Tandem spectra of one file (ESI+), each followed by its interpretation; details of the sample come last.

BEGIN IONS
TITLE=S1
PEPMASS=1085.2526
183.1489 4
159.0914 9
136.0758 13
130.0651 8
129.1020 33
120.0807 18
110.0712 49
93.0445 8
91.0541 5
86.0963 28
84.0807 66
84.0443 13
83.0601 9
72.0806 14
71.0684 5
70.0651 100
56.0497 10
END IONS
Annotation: Low-mass fragments fit 159.0914 C10H11N2+, 130.0651 C9H8N+, 110.0712 C5H8N3+, 93.0445 C5H5N2+, 91.0541 C7H7+, 86.0963 C5H12N+, 84.0807 C5H10N+, 84.0443 C4H6NO+, 83.0601 C4H7N2+, 72.0806 C4H10N+, 70.0651 C4H8N+, 56.0497 C3H6N+. Possible markers: 110.0712 (histidine immonium), 86.0963 (leucine or isoleucine immonium), 84.0807 (lysine or pipecolate immonium). Formula: undetermined. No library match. Retention time: 4.9 min.

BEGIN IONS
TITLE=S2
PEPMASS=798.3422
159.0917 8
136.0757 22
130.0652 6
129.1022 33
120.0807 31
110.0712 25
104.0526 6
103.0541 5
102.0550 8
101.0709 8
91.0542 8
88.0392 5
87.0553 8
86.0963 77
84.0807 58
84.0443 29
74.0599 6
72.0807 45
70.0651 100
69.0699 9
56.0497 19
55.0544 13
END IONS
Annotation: Low-mass fragments fit 159.0917 C10H11N2+, 130.0652 C9H8N+, 110.0712 C5H8N3+, 103.0541 C8H7+, 102.0550 C4H8NO2+, 101.0709 C4H9N2O+, 91.0542 C7H7+, 87.0553 C3H7N2O+, 86.0963 C5H12N+, 84.0807 C5H10N+, 84.0443 C4H6NO+, 74.0599 C3H8NO+, 72.0807 C4H10N+, 70.0651 C4H8N+, 69.0699 C5H9+, 56.0497 C3H6N+, 55.0544 C4H7+. Possible markers: 110.0712 (histidine immonium), 86.0963 (leucine or isoleucine immonium), 84.0807 (lysine or pipecolate immonium). Formula: undetermined. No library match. Retention time: 5.0 min.

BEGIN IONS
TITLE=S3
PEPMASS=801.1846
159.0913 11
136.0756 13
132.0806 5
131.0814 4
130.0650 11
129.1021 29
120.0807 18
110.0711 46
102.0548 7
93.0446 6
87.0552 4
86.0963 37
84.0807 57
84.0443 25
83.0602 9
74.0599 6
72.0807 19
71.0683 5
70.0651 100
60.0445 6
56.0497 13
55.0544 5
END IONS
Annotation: Low-mass fragments fit 159.0913 C10H11N2+, 132.0806 C9H10N+, 130.0650 C9H8N+, 110.0711 C5H8N3+, 102.0548 C4H8NO2+, 93.0446 C5H5N2+, 86.0963 C5H12N+, 84.0807 C5H10N+, 84.0443 C4H6NO+, 83.0602 C4H7N2+, 74.0599 C3H8NO+, 72.0807 C4H10N+, 70.0651 C4H8N+, 60.0445 C2H6NO+, 56.0497 C3H6N+, 55.0544 C4H7+. Possible markers: 110.0711 (histidine immonium), 86.0963 (leucine or isoleucine immonium), 84.0807 (lysine or pipecolate immonium). Formula: undetermined. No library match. Retention time: 4.8 min.

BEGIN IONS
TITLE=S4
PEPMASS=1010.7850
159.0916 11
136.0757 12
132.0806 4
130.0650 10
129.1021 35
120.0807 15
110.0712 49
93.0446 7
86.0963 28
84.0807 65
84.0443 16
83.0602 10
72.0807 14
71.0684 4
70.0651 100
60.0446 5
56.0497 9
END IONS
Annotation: Low-mass fragments fit 159.0916 C10H11N2+, 130.0650 C9H8N+, 110.0712 C5H8N3+, 93.0446 C5H5N2+, 86.0963 C5H12N+, 84.0807 C5H10N+, 84.0443 C4H6NO+, 83.0602 C4H7N2+, 72.0807 C4H10N+, 70.0651 C4H8N+, 60.0446 C2H6NO+, 56.0497 C3H6N+. Possible markers: 110.0712 (histidine immonium), 86.0963 (leucine or isoleucine immonium), 84.0807 (lysine or pipecolate immonium). Formula: undetermined. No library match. Retention time: 4.8 min.

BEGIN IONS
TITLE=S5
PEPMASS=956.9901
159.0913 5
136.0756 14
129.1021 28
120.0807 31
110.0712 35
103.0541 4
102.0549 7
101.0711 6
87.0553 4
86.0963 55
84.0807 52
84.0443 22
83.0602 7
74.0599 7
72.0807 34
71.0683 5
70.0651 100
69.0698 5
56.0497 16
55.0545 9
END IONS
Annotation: Low-mass fragments fit 110.0712 C5H8N3+, 102.0549 C4H8NO2+, 101.0711 C4H9N2O+, 86.0963 C5H12N+, 84.0807 C5H10N+, 84.0443 C4H6NO+, 83.0602 C4H7N2+, 74.0599 C3H8NO+, 72.0807 C4H10N+, 70.0651 C4H8N+, 56.0497 C3H6N+, 55.0545 C4H7+. Possible markers: 110.0712 (histidine immonium), 86.0963 (leucine or isoleucine immonium), 84.0807 (lysine or pipecolate immonium). Formula: undetermined. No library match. Retention time: 5.1 min.

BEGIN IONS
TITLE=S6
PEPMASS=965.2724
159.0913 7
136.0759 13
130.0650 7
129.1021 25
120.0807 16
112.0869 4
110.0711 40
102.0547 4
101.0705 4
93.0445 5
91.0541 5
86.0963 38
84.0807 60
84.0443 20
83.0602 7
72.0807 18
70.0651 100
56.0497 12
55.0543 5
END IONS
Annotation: Low-mass fragments fit 159.0913 C10H11N2+, 130.0650 C9H8N+, 110.0711 C5H8N3+, 93.0445 C5H5N2+, 91.0541 C7H7+, 86.0963 C5H12N+, 84.0807 C5H10N+, 84.0443 C4H6NO+, 83.0602 C4H7N2+, 72.0807 C4H10N+, 70.0651 C4H8N+, 56.0497 C3H6N+, 55.0543 C4H7+. Possible markers: 110.0711 (histidine immonium), 86.0963 (leucine or isoleucine immonium), 84.0807 (lysine or pipecolate immonium). Formula: undetermined. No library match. Retention time: 4.8 min.

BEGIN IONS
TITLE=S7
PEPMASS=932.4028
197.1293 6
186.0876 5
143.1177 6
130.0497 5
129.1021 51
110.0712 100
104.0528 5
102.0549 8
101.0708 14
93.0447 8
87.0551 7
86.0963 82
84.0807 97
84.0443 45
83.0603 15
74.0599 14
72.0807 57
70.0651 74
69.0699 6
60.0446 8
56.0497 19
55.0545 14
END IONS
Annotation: Low-mass fragments fit 143.1177 C7H15N2O+, 130.0497 C5H8NO3+, 110.0712 C5H8N3+, 102.0549 C4H8NO2+, 101.0708 C4H9N2O+, 93.0447 C5H5N2+, 87.0551 C3H7N2O+, 86.0963 C5H12N+, 84.0807 C5H10N+, 84.0443 C4H6NO+, 83.0603 C4H7N2+, 74.0599 C3H8NO+, 72.0807 C4H10N+, 70.0651 C4H8N+, 69.0699 C5H9+, 60.0446 C2H6NO+, 56.0497 C3H6N+, 55.0545 C4H7+. Possible markers: 110.0712 (histidine immonium), 86.0963 (leucine or isoleucine immonium), 84.0807 (lysine or pipecolate immonium). Formula: undetermined. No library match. Retention time: 4.2 min.

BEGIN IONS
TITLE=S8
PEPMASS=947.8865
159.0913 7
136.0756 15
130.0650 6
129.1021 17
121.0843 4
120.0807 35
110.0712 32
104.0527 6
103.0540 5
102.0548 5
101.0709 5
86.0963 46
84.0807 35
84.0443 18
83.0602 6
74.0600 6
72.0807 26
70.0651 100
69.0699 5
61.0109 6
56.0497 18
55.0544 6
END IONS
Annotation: Low-mass fragments fit 159.0913 C10H11N2+, 130.0650 C9H8N+, 110.0712 C5H8N3+, 103.0540 C8H7+, 86.0963 C5H12N+, 84.0807 C5H10N+, 84.0443 C4H6NO+, 83.0602 C4H7N2+, 74.0600 C3H8NO+, 72.0807 C4H10N+, 70.0651 C4H8N+, 69.0699 C5H9+, 56.0497 C3H6N+, 55.0544 C4H7+. Possible markers: 110.0712 (histidine immonium), 86.0963 (leucine or isoleucine immonium), 84.0807 (lysine or pipecolate immonium). Formula: undetermined. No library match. Retention time: 5.0 min.

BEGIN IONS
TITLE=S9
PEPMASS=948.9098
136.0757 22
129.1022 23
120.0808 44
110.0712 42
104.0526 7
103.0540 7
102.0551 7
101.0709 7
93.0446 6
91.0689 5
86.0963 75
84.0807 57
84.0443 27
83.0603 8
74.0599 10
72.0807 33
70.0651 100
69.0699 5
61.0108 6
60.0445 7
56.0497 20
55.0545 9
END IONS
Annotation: Low-mass fragments fit 110.0712 C5H8N3+, 103.0540 C8H7+, 102.0551 C4H8NO2+, 101.0709 C4H9N2O+, 93.0446 C5H5N2+, 86.0963 C5H12N+, 84.0807 C5H10N+, 84.0443 C4H6NO+, 83.0603 C4H7N2+, 74.0599 C3H8NO+, 72.0807 C4H10N+, 70.0651 C4H8N+, 69.0699 C5H9+, 60.0445 C2H6NO+, 56.0497 C3H6N+, 55.0545 C4H7+. Possible markers: 110.0712 (histidine immonium), 86.0963 (leucine or isoleucine immonium), 84.0807 (lysine or pipecolate immonium). Formula: undetermined. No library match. Retention time: 5.1 min.

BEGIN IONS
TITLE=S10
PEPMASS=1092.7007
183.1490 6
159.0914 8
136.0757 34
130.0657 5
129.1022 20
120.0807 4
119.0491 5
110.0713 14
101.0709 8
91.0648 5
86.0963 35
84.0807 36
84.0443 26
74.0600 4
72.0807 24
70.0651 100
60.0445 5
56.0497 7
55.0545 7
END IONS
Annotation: Low-mass fragments fit 159.0914 C10H11N2+, 110.0713 C5H8N3+, 101.0709 C4H9N2O+, 86.0963 C5H12N+, 84.0807 C5H10N+, 84.0443 C4H6NO+, 72.0807 C4H10N+, 70.0651 C4H8N+, 56.0497 C3H6N+, 55.0545 C4H7+. Possible markers: 86.0963 (leucine or isoleucine immonium), 84.0807 (lysine or pipecolate immonium), 84.0443 (glutamate or glutamine fragment). Formula: undetermined. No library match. Retention time: 4.7 min.

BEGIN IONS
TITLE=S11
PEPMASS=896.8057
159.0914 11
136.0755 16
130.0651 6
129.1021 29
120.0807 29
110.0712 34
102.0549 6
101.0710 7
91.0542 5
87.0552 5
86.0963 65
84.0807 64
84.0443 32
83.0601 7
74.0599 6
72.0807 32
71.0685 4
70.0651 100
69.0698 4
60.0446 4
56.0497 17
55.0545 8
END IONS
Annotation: Low-mass fragments fit 159.0914 C10H11N2+, 130.0651 C9H8N+, 110.0712 C5H8N3+, 102.0549 C4H8NO2+, 101.0710 C4H9N2O+, 91.0542 C7H7+, 86.0963 C5H12N+, 84.0807 C5H10N+, 84.0443 C4H6NO+, 83.0601 C4H7N2+, 74.0599 C3H8NO+, 72.0807 C4H10N+, 70.0651 C4H8N+, 56.0497 C3H6N+, 55.0545 C4H7+. Possible markers: 110.0712 (histidine immonium), 86.0963 (leucine or isoleucine immonium), 84.0807 (lysine or pipecolate immonium). Formula: undetermined. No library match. Retention time: 5.1 min.

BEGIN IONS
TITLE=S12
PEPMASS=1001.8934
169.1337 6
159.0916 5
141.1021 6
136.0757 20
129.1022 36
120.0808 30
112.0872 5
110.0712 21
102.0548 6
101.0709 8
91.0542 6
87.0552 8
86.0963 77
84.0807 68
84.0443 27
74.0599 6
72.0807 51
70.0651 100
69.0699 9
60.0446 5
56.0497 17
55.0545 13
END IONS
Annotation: Low-mass fragments fit 169.1337 C9H17N2O+, 159.0916 C10H11N2+, 141.1021 C7H13N2O+, 110.0712 C5H8N3+, 102.0548 C4H8NO2+, 101.0709 C4H9N2O+, 91.0542 C7H7+, 87.0552 C3H7N2O+, 86.0963 C5H12N+, 84.0807 C5H10N+, 84.0443 C4H6NO+, 74.0599 C3H8NO+, 72.0807 C4H10N+, 70.0651 C4H8N+, 69.0699 C5H9+, 56.0497 C3H6N+, 55.0545 C4H7+. Possible markers: 110.0712 (histidine immonium), 86.0963 (leucine or isoleucine immonium), 84.0807 (lysine or pipecolate immonium). Formula: undetermined. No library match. Retention time: 4.9 min.

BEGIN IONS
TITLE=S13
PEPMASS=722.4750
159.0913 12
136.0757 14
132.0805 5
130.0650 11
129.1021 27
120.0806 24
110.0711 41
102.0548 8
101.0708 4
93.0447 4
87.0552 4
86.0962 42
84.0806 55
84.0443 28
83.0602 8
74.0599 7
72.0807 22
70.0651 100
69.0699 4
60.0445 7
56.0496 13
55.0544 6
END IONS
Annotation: Low-mass fragments fit 159.0913 C10H11N2+, 130.0650 C9H8N+, 110.0711 C5H8N3+, 102.0548 C4H8NO2+, 86.0962 C5H12N+, 84.0806 C5H10N+, 84.0443 C4H6NO+, 83.0602 C4H7N2+, 74.0599 C3H8NO+, 72.0807 C4H10N+, 70.0651 C4H8N+, 60.0445 C2H6NO+, 56.0496 C3H6N+, 55.0544 C4H7+. Possible markers: 110.0711 (histidine immonium), 86.0962 (leucine or isoleucine immonium), 84.0806 (lysine or pipecolate immonium). Formula: undetermined. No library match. Retention time: 4.8 min.

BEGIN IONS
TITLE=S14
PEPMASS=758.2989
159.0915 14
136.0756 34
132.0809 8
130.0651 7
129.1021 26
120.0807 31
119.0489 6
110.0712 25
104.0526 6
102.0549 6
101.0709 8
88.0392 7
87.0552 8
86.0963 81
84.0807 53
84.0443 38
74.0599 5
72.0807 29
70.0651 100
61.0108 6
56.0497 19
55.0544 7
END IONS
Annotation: Low-mass fragments fit 159.0915 C10H11N2+, 132.0809 C9H10N+, 130.0651 C9H8N+, 110.0712 C5H8N3+, 102.0549 C4H8NO2+, 101.0709 C4H9N2O+, 88.0392 C3H6NO2+, 87.0552 C3H7N2O+, 86.0963 C5H12N+, 84.0807 C5H10N+, 84.0443 C4H6NO+, 74.0599 C3H8NO+, 72.0807 C4H10N+, 70.0651 C4H8N+, 56.0497 C3H6N+, 55.0544 C4H7+. Possible markers: 110.0712 (histidine immonium), 84.0807 (lysine or pipecolate immonium), 84.0443 (glutamate or glutamine fragment). Formula: undetermined. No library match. Retention time: 5.0 min.

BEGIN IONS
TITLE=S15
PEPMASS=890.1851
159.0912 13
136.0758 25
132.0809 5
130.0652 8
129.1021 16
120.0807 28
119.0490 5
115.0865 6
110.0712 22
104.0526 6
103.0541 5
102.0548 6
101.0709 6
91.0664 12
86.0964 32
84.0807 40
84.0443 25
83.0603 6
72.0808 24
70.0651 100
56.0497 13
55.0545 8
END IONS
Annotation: Low-mass fragments fit 159.0912 C10H11N2+, 130.0652 C9H8N+, 115.0865 C5H11N2O+, 110.0712 C5H8N3+, 102.0548 C4H8NO2+, 101.0709 C4H9N2O+, 86.0964 C5H12N+, 84.0807 C5H10N+, 84.0443 C4H6NO+, 83.0603 C4H7N2+, 72.0808 C4H10N+, 70.0651 C4H8N+, 56.0497 C3H6N+, 55.0545 C4H7+. Possible markers: 110.0712 (histidine immonium), 86.0964 (leucine or isoleucine immonium), 84.0807 (lysine or pipecolate immonium). Formula: undetermined. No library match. Retention time: 4.7 min.

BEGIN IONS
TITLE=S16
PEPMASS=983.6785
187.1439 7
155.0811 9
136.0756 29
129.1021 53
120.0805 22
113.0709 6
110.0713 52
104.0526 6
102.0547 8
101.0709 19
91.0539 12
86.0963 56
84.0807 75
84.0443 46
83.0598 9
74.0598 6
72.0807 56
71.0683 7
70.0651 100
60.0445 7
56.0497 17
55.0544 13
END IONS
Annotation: Low-mass fragments fit 155.0811 C7H11N2O2+, 113.0709 C5H9N2O+, 110.0713 C5H8N3+, 102.0547 C4H8NO2+, 101.0709 C4H9N2O+, 91.0539 C7H7+, 86.0963 C5H12N+, 84.0807 C5H10N+, 84.0443 C4H6NO+, 83.0598 C4H7N2+, 74.0598 C3H8NO+, 72.0807 C4H10N+, 70.0651 C4H8N+, 60.0445 C2H6NO+, 56.0497 C3H6N+, 55.0544 C4H7+. Possible markers: 110.0713 (histidine immonium), 86.0963 (leucine or isoleucine immonium), 84.0807 (lysine or pipecolate immonium). Formula: undetermined. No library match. Retention time: 4.5 min.

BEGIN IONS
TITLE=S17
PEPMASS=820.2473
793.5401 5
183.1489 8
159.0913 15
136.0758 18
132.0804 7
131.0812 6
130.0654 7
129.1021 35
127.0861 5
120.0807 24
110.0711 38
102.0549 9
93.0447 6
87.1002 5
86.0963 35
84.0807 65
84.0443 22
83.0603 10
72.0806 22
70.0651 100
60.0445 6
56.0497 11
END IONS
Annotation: Low-mass fragments fit 159.0913 C10H11N2+, 132.0804 C9H10N+, 131.0812 C5H11N2O2+, 130.0654 C9H8N+, 110.0711 C5H8N3+, 102.0549 C4H8NO2+, 93.0447 C5H5N2+, 86.0963 C5H12N+, 84.0807 C5H10N+, 84.0443 C4H6NO+, 83.0603 C4H7N2+, 72.0806 C4H10N+, 70.0651 C4H8N+, 60.0445 C2H6NO+, 56.0497 C3H6N+. Possible markers: 110.0711 (histidine immonium), 86.0963 (leucine or isoleucine immonium), 84.0807 (lysine or pipecolate immonium). Formula: undetermined. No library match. Retention time: 4.8 min.

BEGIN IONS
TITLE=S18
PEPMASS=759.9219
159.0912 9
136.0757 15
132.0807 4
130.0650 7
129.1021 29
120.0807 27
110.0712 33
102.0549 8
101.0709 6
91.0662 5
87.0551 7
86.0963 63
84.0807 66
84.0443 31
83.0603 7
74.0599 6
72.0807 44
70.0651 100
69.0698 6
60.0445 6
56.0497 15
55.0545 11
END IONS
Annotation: Low-mass fragments fit 159.0912 C10H11N2+, 130.0650 C9H8N+, 110.0712 C5H8N3+, 102.0549 C4H8NO2+, 101.0709 C4H9N2O+, 87.0551 C3H7N2O+, 86.0963 C5H12N+, 84.0807 C5H10N+, 84.0443 C4H6NO+, 83.0603 C4H7N2+, 74.0599 C3H8NO+, 72.0807 C4H10N+, 70.0651 C4H8N+, 69.0698 C5H9+, 60.0445 C2H6NO+, 56.0497 C3H6N+, 55.0545 C4H7+. Possible markers: 110.0712 (histidine immonium), 84.0807 (lysine or pipecolate immonium), 84.0443 (glutamate or glutamine fragment). Formula: undetermined. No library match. Retention time: 4.9 min.

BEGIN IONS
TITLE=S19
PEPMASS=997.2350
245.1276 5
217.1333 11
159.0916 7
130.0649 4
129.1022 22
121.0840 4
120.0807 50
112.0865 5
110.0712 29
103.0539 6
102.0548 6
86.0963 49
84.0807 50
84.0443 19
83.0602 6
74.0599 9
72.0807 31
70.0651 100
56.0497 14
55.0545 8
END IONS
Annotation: Low-mass fragments fit 159.0916 C10H11N2+, 110.0712 C5H8N3+, 103.0539 C8H7+, 102.0548 C4H8NO2+, 86.0963 C5H12N+, 84.0807 C5H10N+, 84.0443 C4H6NO+, 83.0602 C4H7N2+, 74.0599 C3H8NO+, 72.0807 C4H10N+, 70.0651 C4H8N+, 56.0497 C3H6N+, 55.0545 C4H7+. Possible markers: 110.0712 (histidine immonium), 86.0963 (leucine or isoleucine immonium), 84.0807 (lysine or pipecolate immonium). Formula: undetermined. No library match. Retention time: 5.0 min.

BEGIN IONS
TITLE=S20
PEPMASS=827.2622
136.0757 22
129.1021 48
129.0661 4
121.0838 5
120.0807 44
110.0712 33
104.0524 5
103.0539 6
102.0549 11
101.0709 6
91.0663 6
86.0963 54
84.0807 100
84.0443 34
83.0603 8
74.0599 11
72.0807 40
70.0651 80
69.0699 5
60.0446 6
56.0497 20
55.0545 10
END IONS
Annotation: Low-mass fragments fit 110.0712 C5H8N3+, 103.0539 C8H7+, 102.0549 C4H8NO2+, 101.0709 C4H9N2O+, 86.0963 C5H12N+, 84.0807 C5H10N+, 84.0443 C4H6NO+, 83.0603 C4H7N2+, 74.0599 C3H8NO+, 72.0807 C4H10N+, 70.0651 C4H8N+, 69.0699 C5H9+, 60.0446 C2H6NO+, 56.0497 C3H6N+, 55.0545 C4H7+. Possible markers: 110.0712 (histidine immonium), 86.0963 (leucine or isoleucine immonium), 84.0807 (lysine or pipecolate immonium). Formula: undetermined. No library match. Retention time: 4.6 min.

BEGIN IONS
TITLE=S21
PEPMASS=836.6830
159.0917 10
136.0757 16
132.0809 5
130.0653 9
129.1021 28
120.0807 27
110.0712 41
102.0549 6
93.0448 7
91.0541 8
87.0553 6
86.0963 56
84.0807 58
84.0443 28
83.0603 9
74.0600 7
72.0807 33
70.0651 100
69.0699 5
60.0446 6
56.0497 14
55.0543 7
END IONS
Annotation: Low-mass fragments fit 159.0917 C10H11N2+, 130.0653 C9H8N+, 110.0712 C5H8N3+, 102.0549 C4H8NO2+, 93.0448 C5H5N2+, 91.0541 C7H7+, 87.0553 C3H7N2O+, 86.0963 C5H12N+, 84.0807 C5H10N+, 84.0443 C4H6NO+, 83.0603 C4H7N2+, 74.0600 C3H8NO+, 72.0807 C4H10N+, 70.0651 C4H8N+, 69.0699 C5H9+, 60.0446 C2H6NO+, 56.0497 C3H6N+, 55.0543 C4H7+. Possible markers: 110.0712 (histidine immonium), 86.0963 (leucine or isoleucine immonium), 84.0807 (lysine or pipecolate immonium). Formula: undetermined. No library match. Retention time: 4.9 min.

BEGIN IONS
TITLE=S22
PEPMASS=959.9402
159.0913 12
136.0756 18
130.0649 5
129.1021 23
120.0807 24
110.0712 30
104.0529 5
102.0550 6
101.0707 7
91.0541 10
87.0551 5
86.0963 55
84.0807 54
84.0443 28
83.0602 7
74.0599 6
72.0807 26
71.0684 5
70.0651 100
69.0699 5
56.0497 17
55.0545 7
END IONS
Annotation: Low-mass fragments fit 159.0913 C10H11N2+, 130.0649 C9H8N+, 110.0712 C5H8N3+, 102.0550 C4H8NO2+, 101.0707 C4H9N2O+, 91.0541 C7H7+, 86.0963 C5H12N+, 84.0807 C5H10N+, 84.0443 C4H6NO+, 83.0602 C4H7N2+, 74.0599 C3H8NO+, 72.0807 C4H10N+, 70.0651 C4H8N+, 56.0497 C3H6N+, 55.0545 C4H7+. Possible markers: 110.0712 (histidine immonium), 86.0963 (leucine or isoleucine immonium), 84.0807 (lysine or pipecolate immonium). Formula: undetermined. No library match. Retention time: 5.0 min.

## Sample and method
Species: Mus musculus
Mass spectrometer: Q Exactive
Preparation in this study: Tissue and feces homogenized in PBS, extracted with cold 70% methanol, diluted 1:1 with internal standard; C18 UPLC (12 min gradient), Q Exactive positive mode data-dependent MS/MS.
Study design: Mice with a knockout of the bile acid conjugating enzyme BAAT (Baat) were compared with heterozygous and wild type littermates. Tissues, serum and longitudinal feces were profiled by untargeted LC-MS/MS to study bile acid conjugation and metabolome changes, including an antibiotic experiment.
Sample: extract: 70% methanol; material: liver
Project: BAAT knockout mouse metabolome
